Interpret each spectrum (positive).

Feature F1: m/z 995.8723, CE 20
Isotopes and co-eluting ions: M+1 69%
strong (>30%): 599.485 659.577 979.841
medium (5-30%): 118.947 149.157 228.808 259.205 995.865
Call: Ion formula C63H115N2O6+; adduct and structure open. This ion alone may not settle the call. RT 9.5 min.

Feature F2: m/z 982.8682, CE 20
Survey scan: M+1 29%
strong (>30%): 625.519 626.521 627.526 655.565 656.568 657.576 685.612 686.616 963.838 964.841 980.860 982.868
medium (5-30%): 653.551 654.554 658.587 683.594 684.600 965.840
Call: Best ion formula, uncertain: C63H114NO6+. RT 9.6 min.

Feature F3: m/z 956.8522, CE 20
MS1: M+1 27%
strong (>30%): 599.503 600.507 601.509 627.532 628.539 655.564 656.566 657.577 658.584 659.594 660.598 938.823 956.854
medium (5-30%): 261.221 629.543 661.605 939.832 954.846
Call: Ion formula C61H112NO6+; adduct and structure open. What was isolated is the M+2 isotope of that ion. RT 9.4 min.

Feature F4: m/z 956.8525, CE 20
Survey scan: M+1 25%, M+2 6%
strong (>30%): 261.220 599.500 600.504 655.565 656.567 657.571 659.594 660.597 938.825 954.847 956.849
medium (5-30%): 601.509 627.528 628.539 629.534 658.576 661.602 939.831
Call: Ion formula C61H112NO6+; adduct and structure open. Class: Glycerolipids. What was isolated is the M+2 isotope of that ion. RT 9.6 min.

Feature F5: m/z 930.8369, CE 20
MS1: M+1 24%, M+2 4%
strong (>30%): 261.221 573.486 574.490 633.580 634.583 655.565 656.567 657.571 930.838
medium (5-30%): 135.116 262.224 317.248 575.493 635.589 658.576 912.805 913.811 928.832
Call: Ion formula C59H110NO6+; adduct and structure open. What was isolated is the M+2 isotope of that ion. RT 9.4 min.

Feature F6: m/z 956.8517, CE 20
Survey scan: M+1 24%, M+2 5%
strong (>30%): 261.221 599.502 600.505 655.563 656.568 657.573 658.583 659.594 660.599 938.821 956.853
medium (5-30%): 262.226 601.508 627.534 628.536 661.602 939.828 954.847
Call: Ion formula C61H112NO6+; adduct and structure open. What was isolated is the M+2 isotope of that ion. RT 9.5 min.

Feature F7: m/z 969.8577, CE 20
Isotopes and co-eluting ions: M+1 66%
strong (>30%): 192.158 969.848 [C61H113N2O6+ precursor]
medium (5-30%): 351.131 628.533 [C40H70NO4+] 653.540 [C42H71NO4+•] 655.548 657.553 [C41H73N2O4+] 660.603 928.852 [C59H112N2O5+•]
Call: Ion formula C61H113N2O6+; adduct and structure open. This ion alone may not settle the call. RT 9.5 min.

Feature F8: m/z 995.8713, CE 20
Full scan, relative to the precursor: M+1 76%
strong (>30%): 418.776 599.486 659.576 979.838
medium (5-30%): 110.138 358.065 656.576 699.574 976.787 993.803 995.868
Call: Ion formula C63H115N2O6+; adduct and structure open. This ion alone may not settle the call. RT 9.5 min.

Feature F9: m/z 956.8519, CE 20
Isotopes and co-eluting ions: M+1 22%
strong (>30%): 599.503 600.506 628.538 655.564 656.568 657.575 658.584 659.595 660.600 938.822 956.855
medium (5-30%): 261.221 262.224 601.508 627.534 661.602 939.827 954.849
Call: Ion formula C61H112NO6+; adduct and structure open. What was isolated is the M+2 isotope of that ion. RT 9.5 min.

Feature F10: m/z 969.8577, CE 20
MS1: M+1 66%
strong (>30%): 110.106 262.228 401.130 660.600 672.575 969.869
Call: Ion formula C61H113N2O6+; adduct and structure open. This ion alone may not settle the call. RT 9.5 min.

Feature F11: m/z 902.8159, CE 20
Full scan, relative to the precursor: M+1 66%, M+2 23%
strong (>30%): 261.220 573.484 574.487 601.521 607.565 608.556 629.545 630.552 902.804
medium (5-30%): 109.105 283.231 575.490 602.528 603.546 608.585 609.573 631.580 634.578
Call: Ion formula C57H108NO6+; adduct and structure open. This scan alone may not settle the call. RT 9.4 min.

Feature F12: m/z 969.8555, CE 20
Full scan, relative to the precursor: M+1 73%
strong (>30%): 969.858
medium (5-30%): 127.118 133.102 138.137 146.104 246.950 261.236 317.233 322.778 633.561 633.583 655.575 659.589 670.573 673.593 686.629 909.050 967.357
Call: Ion formula C61H113N2O6+; adduct and structure open. This ion alone may not settle the call. RT 9.4 min.

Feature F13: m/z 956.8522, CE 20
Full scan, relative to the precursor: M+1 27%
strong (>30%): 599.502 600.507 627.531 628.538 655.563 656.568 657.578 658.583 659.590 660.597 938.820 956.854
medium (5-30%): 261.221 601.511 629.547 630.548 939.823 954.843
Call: Ion formula C61H112NO6+; adduct and structure open. What was isolated is the M+2 isotope of that ion. RT 9.4 min.

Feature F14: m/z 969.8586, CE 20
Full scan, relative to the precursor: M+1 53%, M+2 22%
strong (>30%): 355.127 615.472 [C37H63N2O5+] 881.748 [C56H99NO6+•] 969.848
medium (5-30%): 617.558 660.563
Call: Ion formula C61H113N2O6+; adduct and structure open. This ion alone may not settle the call. RT 9.5 min.

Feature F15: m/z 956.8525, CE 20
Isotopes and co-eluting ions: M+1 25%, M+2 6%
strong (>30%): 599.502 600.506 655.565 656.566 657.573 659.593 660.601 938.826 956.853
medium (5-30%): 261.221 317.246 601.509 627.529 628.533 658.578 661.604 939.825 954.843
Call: Ion formula C61H112NO6+; adduct and structure open. What was isolated is the M+2 isotope of that ion. RT 9.6 min.

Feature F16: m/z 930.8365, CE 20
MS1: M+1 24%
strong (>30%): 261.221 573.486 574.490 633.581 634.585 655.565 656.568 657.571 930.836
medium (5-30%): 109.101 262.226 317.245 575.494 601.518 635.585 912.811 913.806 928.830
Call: Ion formula C59H110NO6+; adduct and structure open. What was isolated is the M+2 isotope of that ion. RT 9.5 min.

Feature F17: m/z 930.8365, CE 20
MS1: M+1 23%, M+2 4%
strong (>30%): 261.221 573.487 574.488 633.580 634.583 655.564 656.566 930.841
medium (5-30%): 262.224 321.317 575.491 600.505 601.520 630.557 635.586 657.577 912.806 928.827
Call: Ion formula C59H110NO6+; adduct and structure open. What was isolated is the M+2 isotope of that ion. RT 9.5 min.

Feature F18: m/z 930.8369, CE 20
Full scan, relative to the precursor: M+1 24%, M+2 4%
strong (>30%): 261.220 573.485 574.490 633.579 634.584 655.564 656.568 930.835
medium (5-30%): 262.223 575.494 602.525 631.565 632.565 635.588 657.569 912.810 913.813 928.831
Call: Ion formula C59H110NO6+; adduct and structure open. What was isolated is the M+2 isotope of that ion. RT 9.4 min.

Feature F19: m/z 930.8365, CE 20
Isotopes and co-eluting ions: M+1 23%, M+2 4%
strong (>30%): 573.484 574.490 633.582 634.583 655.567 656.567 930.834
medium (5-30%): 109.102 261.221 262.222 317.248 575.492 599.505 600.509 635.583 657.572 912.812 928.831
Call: Ion formula C59H110NO6+; adduct and structure open. What was isolated is the M+2 isotope of that ion. RT 9.5 min.

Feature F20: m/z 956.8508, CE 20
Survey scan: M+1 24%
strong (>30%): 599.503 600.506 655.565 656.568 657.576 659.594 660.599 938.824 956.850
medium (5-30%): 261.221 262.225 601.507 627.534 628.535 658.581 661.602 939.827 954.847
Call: Ion formula C61H112NO6+; adduct and structure open. What was isolated is the M+2 isotope of that ion. RT 9.5 min.

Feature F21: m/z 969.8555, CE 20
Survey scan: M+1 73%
strong (>30%): 261.216 [C13H29N2O3+] 273.192 279.267 [C19H35O+] 551.492 [C37H63N2O+] 599.532 615.503 641.484 655.554 [C42H73NO4+•] 655.612 [C43H79N2O2+] 673.568 [C42H75NO5+•] 957.839 967.800
Call: Ion formula C61H113N2O6+; adduct and structure open. This ion alone may not settle the call. RT 9.4 min.

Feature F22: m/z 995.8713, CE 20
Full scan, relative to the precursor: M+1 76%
strong (>30%): 138.064 179.180 [C13H23+] 261.220 430.293 [C26H40NO4+] 465.209 612.435 [C38H60O6+•] 671.564 [C43H75O5+] 699.638 [C45H83N2O3+] 962.875 977.830
Call: Best ion formula, uncertain: C63H115N2O6+. This ion alone may not settle the call. RT 9.5 min.

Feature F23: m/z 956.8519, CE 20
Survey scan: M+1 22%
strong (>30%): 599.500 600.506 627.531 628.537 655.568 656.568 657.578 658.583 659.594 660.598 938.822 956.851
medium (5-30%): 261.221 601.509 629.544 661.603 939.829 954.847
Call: Ion formula C61H112NO6+; adduct and structure open. Class: Glycerolipids. What was isolated is the M+2 isotope of that ion. RT 9.5 min.

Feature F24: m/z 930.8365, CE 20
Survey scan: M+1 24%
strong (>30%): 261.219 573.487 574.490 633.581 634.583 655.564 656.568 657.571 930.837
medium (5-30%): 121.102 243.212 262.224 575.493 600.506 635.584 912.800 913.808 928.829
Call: Ion formula C59H110NO6+; adduct and structure open. What was isolated is the M+2 isotope of that ion. RT 9.5 min.

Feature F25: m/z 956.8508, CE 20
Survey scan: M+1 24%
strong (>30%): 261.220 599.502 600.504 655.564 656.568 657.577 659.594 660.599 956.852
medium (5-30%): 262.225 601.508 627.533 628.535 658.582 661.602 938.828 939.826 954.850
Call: Ion formula C61H112NO6+; adduct and structure open. What was isolated is the M+2 isotope of that ion. RT 9.5 min.

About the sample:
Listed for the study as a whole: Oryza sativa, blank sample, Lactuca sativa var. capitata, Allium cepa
Acquired on: Waters Xevo G2 Q-Tof
This injection: tissue: seed; organism: Brassica napus
Study: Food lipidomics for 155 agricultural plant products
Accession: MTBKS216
